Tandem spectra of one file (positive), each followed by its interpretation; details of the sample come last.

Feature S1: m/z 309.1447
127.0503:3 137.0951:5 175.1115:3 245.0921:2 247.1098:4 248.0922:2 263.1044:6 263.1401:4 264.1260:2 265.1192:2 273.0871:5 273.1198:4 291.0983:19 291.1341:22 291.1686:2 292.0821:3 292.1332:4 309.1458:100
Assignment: Ion formula C15H21N2O5+; adduct and structure open. A better scan would help confirm this. Retention 90 s.

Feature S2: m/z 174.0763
82.0290:3 86.0602:5[C4H8NO+] 88.0759:5[C4H10NO+] 96.0445:8[C5H6NO+] 100.0394:40[C4H6NO2+] 114.0551:13[C5H8NO2+] 118.0500:4[C4H8NO3+] 128.0707:21[C6H10NO2+] 132.0656:100[C5H10NO3+] 142.0500:34[C6H8NO3+] 156.0656:9[C7H10NO3+] 174.0762:10[precursor]
Assignment: C7H12NO4+; most likely C7H11NO4 as [M+H]+. No structure assigned. (p = 0.90). Retention 92 s.

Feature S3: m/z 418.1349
101.0599:18[C5H9O2+] 111.0441:40[C6H7O2+] 129.0548:52[C6H9O3+] 147.0650:31[C6H11O4+] 183.1017:21[C10H15O3+] 201.1121:100[C10H17O4+] 291.0867:22[C15H15O6+] 319.0813:28[C16H15O7+] 319.1177:20 337.0919:35[C16H17O8+] 347.0774:17[C17H15O8+] 347.1122:17 355.1035:19[C16H19O9+] 365.0871:39[C17H17O9+] 365.1292:21 383.0953:46 401.1081:25[C17H21O11+] 401.2173:32
Assignment: C17H24NO11+; most likely C17H20O11 as [M+NH4]+. No structure assigned. (p = 0.89). Retention 92 s.

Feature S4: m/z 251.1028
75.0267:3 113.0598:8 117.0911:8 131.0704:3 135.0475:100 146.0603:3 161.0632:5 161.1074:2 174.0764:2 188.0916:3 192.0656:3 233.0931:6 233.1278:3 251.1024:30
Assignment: Ion formula C12H15N2O4+; adduct and structure open. A better scan would help confirm this. Retention 94 s.

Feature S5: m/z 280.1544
83.0493:1[C5H7O+] 99.0443:1[C5H7O2+] 101.0599:1[C5H9O2+] 113.0596:1[C6H9O2+] 115.0393:1[C5H7O3+] 120.0812:2[C8H10N+] 134.0967:2[C9H12N+] 194.1182:1[C11H16NO2+] 216.1027:1[C13H14NO2+] 220.1346:1 234.1122:3[C13H16NO3+] 234.1499:2[C14H20NO2+] 235.1078:2 262.1044:5 262.1456:3 263.1019:3 263.1353:2 280.1554:100[precursor]
Assignment: Ion formula C15H22NO4+; adduct and structure open. (p = 0.92). Retention 98 s.

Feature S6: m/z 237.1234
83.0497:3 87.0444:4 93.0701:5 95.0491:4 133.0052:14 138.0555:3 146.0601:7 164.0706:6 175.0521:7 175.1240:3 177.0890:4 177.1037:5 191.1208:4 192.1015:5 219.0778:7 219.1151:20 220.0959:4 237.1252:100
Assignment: Losses from the precursor: NH3 to 220.0959, CH3NO to 192.1015, C3H9NO2 to 146.0601. Small ions: 138.0555 C7H8NO2+, 95.0491 C6H7O+, 93.0701 C7H9+, 87.0444 C4H7O2+, 83.0497 C5H7O+. Retention 98 s.

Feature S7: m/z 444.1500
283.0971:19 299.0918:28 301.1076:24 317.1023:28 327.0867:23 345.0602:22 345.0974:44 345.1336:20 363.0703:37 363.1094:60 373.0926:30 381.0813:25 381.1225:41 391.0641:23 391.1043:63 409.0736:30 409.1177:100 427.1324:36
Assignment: C19H26NO11+; most likely C19H22O11 as [M+NH4]+. No structure assigned. Retention 100 s.

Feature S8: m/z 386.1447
99.0440:27[C5H7O2+] 111.0441:23[C6H7O2+] 213.0916:21[C14H13O2+] 241.0855:22[C15H13O3+] 259.0967:23[C15H15O4+] 277.1078:17[C15H17O5+] 287.0924:37[C16H15O5+] 305.1036:42 315.0869:19[C17H15O6+] 323.0794:17 323.1151:41 333.0982:52[C17H17O7+] 333.1347:23 351.0721:28 351.1095:100 351.1451:19 369.0828:15 369.1225:71
Assignment: C17H24NO9+; most likely C17H20O9 as [M+NH4]+. No structure assigned. (p = 0.96). Retention 101 s.

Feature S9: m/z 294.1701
83.0496:2[C5H7O+] 95.0496:2[C6H7O+] 99.0445:1[C5H7O2+] 101.0601:2[C5H9O2+] 110.0604:2[C6H8NO+] 111.0444:1[C6H7O2+] 113.0600:1[C6H9O2+] 124.0762:1[C7H10NO+] 196.1702:1[C12H22NO+] 234.1132:1[C13H16NO3+] 234.1506:1 249.1251:3 263.1031:1 276.0899:2 276.1288:4 276.1625:2 277.1199:4 294.1720:100[precursor]
Assignment: Ion formula probably C16H24NO4+. (p = 0.84). Retention 102 s.

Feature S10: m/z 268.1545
87.0441:1[C4H7O2+] 99.0441:1[C5H7O2+] 111.0439:2[C6H7O2+] 188.0706:2[C11H10NO2+] 194.1178:2[C11H16NO2+] 204.1022:2[C12H14NO2+] 206.0816:2[C11H12NO3+] 208.0972:1[C11H14NO3+] 208.1333:2[C12H18NO2+] 221.9773:2 222.1493:2[C13H20NO2+] 223.1092:2 224.1176:3 232.0965:3 250.0702:3 250.1060:7 250.1440:3[C14H20NO3+] 268.1551:100[precursor]
Assignment: C14H22NO4+; most likely C14H21NO4 as [M+H]+. No structure assigned. A better scan would help confirm this. (p = 0.75). Retention 102 s.

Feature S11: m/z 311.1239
124.0757:10[C7H10NO+] 136.0759:34[C8H10NO+] 153.1024:20[C8H13N2O+] 204.1028:8[C12H14NO2+] 247.1081:15[C13H15N2O3+] 248.0916:14[C13H14NO4+] 249.1250:9 251.1035:9[C12H15N2O4+] 265.1198:18 266.1013:11 275.1031:14[C14H15N2O4+] 275.1388:10 276.0890:10 293.1141:68[C14H17N2O5+] 293.1526:22 294.0939:20 294.1394:8 311.1258:100[precursor]
Assignment: [M+H]+ of C14H18N2O6; a weak lead is NC(=O)CCC(NC(Cc1ccc(O)cc1)C(=O)O)C(=O)O or something close to it. Class: Carboxylic acids and derivatives. (p = 0.54). Retention 104 s.
Structure candidates for C14H18N2O6 [M+H]+, most likely first: NC(=O)CCC(NC(Cc1ccc(O)cc1)C(=O)O)C(=O)O, p=0.17; not listed, p=0.83

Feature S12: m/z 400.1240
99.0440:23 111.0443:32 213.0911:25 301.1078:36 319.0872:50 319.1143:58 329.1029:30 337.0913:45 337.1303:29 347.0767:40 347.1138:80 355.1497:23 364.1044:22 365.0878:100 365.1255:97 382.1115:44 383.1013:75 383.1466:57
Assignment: Ion formula probably C17H22NO10+. Retention 104 s.

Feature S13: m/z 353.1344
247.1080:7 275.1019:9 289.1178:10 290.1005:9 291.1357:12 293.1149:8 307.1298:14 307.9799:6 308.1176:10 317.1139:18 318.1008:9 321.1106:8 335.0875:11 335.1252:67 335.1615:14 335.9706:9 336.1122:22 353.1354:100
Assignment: Ion formula C16H21N2O7+; adduct and structure open. A better scan would help confirm this. Retention 108 s.

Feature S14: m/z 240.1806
89.0598:56[C4H9O2+] 99.0441:12[C5H7O2+] 103.0390:29[C4H7O3+] 115.0390:9[C5H7O3+] 116.0425:11 133.0860:34 166.0860:7 173.0808:8 180.0654:7 194.0810:10 194.1175:8 195.0766:7 195.1233:100[C8H19O5+] 204.1012:11 222.0753:19 222.1101:18 222.1458:11 223.1086:9
Assignment: C10H26NO5+; most likely C10H22O5 as [M+NH4]+. No structure assigned. (p = 0.87). Retention 108 s.
Structure candidates for C10H22O5 [M+NH4]+, most likely first: 3,6,9,12-Tetraoxatetradecan-1-ol, CCOCCOCCOCCOCCO, p=0.43; not listed, p=0.57

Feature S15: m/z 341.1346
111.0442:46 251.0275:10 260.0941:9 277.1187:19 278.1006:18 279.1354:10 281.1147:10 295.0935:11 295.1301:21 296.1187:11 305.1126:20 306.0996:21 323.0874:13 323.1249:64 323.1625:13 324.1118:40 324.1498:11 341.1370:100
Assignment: Losses from the precursor: H2O to 323.1249, 2 H2O to 305.1126, CH2O2 to 295.1301, CH2O2 + H2O to 277.1187. Small ions: 111.0442 C6H7O2+. Retention 109 s.

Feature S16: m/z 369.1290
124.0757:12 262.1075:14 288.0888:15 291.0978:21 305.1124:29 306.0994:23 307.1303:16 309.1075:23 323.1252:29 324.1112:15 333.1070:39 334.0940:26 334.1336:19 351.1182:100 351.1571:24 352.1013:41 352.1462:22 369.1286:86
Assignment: Ion formula C16H21N2O8+; adduct and structure open. A better scan would help confirm this. Retention 110 s.

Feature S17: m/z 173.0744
83.0493:4[C5H7O+] 85.0650:3[C5H9O+] 93.0701:2[C7H9+] 95.0493:2[C6H7O+] 95.0856:4[C7H11+] 97.0649:5[C6H9O+] 99.0443:4 100.0758:4[C5H10NO+] 109.0648:2 109.1012:3 111.0806:4[C7H11O+] 113.0598:3 117.0118:15[C3H5N2OS+] 127.0755:4 145.0431:57[C5H9N2OS+] 155.1066:5 156.0655:3 173.0744:100[precursor]
Assignment: C7H13N2OS+; most likely C7H12N2OS as [M+H]+. No structure assigned. (p = 0.76). Retention 110 s.

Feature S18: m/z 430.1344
285.0770:20[C16H13O5+] 285.1134:23[C17H17O4+] 287.0918:20[C16H15O5+] 303.0868:27[C16H15O6+] 313.1078:23 321.0981:25[C16H17O7+] 331.0814:47[C17H15O7+] 331.1185:33 349.0927:69[C17H17O8+] 349.1302:31 359.0755:26[C18H15O8+] 359.1143:34 367.1049:47 377.0836:77 377.1310:42[C15H23NO10+•] 395.0928:100 395.1374:48 413.1053:57
Assignment: Ion formula C18H24NO11+; adduct and structure open. (p = 0.98). Retention 113 s.

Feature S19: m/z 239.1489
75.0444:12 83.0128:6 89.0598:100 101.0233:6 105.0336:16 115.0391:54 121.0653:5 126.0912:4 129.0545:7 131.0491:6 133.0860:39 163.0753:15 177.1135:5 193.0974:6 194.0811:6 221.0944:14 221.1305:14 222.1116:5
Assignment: Candidate ion formulas, none certain: C10H23O6+ 0.62. If right, neutral C10H22O6, [M+H]+. If C10H23O6+: fragments: 133.0860 C6H13O3+, 129.0545 C6H9O3+, 121.0653 C8H9O+, 115.0391 C5H7O3+, 105.0336 C7H5O+, 101.0233 C4H5O3+, 89.0598 C4H9O2+, 83.0128 C4H3O2+, 75.0444 C3H7O2+. Retention 115 s.

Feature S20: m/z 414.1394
241.0868:18[C15H13O3+] 287.0920:34[C16H15O5+] 287.1283:19[C17H19O4+] 305.1038:19 315.0872:30[C17H15O6+] 315.1212:24 333.0984:56 343.0825:27[C18H15O7+] 343.1148:23 351.1102:39 361.0929:66[C18H17O8+] 361.1298:29 378.1190:21[C18H20NO8+] 379.1014:100 379.1417:32 396.1300:26[C18H22NO9+] 397.1125:83[C18H21O10+] 414.1388:20[precursor]
Assignment: Ion formula C18H24NO10+; adduct and structure open. (p = 0.96). Retention 118 s.

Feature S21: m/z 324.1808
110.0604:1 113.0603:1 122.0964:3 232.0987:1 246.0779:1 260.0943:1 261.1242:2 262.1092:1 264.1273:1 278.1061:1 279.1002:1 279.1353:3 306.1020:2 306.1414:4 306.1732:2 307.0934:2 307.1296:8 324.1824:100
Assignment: Ion formula probably C17H26NO5+. A better scan would help confirm this. Retention 122 s.

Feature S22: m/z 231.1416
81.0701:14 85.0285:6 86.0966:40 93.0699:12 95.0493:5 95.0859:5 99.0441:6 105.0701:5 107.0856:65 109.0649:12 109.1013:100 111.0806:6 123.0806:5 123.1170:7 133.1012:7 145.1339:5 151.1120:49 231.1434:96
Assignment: Small ions: 123.1170 C9H15+, 111.0806 C7H11O+, 109.1013 C8H13+, 99.0441 C5H7O2+, 85.0285 C4H5O2+, 81.0701 C6H9+. Retention 124 s.

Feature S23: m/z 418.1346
111.0442:59[C6H7O2+] 129.0548:64[C6H9O3+] 147.0653:44[C6H11O4+] 183.1016:33[C10H15O3+] 201.1120:100[C10H17O4+] 291.0872:32[C15H15O6+] 301.1075:28 319.0816:55[C16H15O7+] 319.1183:36 337.0923:64[C16H17O8+] 337.1290:28 347.1132:43 355.1027:33[C16H19O9+] 365.0866:60[C17H17O9+] 365.1246:52 383.0977:76[C17H19O10+] 383.1359:37 401.2150:30
Assignment: C17H24NO11+; most likely C17H20O11 as [M+NH4]+. No structure assigned. (p = 0.90). Retention 125 s.

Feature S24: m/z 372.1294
201.0917:28[C13H13O2+] 231.1012:26[C14H15O3+] 245.0804:30[C14H13O4+] 273.1123:51 291.0870:50[C15H15O6+] 291.1228:42 301.1076:30 308.1138:30[C15H18NO6+] 309.1003:42 318.0986:31[C16H16NO6+] 319.0818:61[C16H15O7+] 319.1183:77 336.1089:61[C16H18NO7+] 337.0942:97 337.1293:73 354.1191:81[C16H20NO8+] 355.1013:100 355.1422:34
Assignment: Ion formula C16H22NO9+; adduct and structure open. (p = 1.00). Retention 126 s.

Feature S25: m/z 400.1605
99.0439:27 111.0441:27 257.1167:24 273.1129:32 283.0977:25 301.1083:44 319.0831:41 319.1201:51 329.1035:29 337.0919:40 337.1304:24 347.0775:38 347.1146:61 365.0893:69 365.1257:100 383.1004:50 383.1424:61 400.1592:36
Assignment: Ion formula C18H26NO9+; adduct and structure open. A better scan would help confirm this. Retention 126 s.

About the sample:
Source given for the study: environmental samples
Acquired on: Q Exactive
Preparation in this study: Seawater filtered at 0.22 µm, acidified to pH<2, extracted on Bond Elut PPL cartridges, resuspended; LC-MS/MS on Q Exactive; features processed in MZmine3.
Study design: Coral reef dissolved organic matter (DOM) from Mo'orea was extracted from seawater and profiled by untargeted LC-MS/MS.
Material: seawater DOM (PPL extract)
Method: Q Exactive LC-MS/MS, PPL extract
Setting: coral reef, Mo'orea
Project: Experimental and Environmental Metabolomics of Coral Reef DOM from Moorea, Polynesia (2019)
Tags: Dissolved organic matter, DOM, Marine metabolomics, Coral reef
